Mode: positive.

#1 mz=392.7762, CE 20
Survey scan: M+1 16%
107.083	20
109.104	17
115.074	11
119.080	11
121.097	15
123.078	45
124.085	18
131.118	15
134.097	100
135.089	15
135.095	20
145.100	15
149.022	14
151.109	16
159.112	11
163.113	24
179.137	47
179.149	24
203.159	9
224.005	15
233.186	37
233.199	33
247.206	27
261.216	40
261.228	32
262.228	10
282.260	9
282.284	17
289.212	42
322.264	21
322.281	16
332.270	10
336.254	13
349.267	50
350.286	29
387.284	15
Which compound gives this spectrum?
By mass alone: 134.097 C9H12N+, 119.080 C4H11N2O2+. Retention 248 s.

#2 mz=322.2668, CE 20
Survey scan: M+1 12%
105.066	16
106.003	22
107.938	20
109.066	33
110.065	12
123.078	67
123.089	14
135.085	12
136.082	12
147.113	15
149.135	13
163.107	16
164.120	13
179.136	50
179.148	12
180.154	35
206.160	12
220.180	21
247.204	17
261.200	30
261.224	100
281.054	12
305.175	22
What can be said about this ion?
Reads as multiply charged ion. Another ion of the same compound would help confirm this. Retention 249 s.

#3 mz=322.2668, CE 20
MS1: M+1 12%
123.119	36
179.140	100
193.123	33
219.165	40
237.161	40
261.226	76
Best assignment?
Reads as multiply charged ion. Another ion of the same compound would help confirm this. Retention 251 s.

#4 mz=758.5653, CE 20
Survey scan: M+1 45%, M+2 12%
184.072	100	C5H15NO4P+
184.108	3
185.075	6
758.567	21	C42H81NO8P+ (precursor)
What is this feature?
Tentatively the lipid PC 34:2 (C42H80NO8P, [M+H]+). Retention 252 s.

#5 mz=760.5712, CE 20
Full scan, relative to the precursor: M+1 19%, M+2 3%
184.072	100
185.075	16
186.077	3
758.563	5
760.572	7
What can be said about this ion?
Likely the lipid PC 34:2 (C42H80NO8P, [M+H]+). What was isolated is the M+2 isotope of that ion. Retention 252 s.

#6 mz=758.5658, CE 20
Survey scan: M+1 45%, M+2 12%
184.072	100	C5H15NO4P+
184.109	2
185.075	6
758.565	18	C42H81NO8P+ (precursor)
Annotation?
Tentatively the lipid PC 34:2 (C42H80NO8P, [M+H]+). Retention 253 s.

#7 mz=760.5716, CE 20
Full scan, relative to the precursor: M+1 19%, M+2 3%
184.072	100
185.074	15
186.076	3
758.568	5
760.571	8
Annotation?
Likely the lipid PC 34:2 (C42H80NO8P, [M+H]+). What was isolated is the M+2 isotope of that ion. Retention 253 s.

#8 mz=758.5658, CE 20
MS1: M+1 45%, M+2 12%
184.072	100	C5H15NO4P+
185.075	6
758.566	20	C42H81NO8P+ (precursor)
What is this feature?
Tentatively the lipid PC 34:2 (C42H80NO8P, [M+H]+). Retention 254 s.

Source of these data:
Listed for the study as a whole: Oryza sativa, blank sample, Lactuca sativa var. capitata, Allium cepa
Acquired on: Waters Xevo G2 Q-Tof
This injection: growth med: soil (promix and vermiculite); tissue: leaf, stem; organism: Momordica charantia var. pavel
Data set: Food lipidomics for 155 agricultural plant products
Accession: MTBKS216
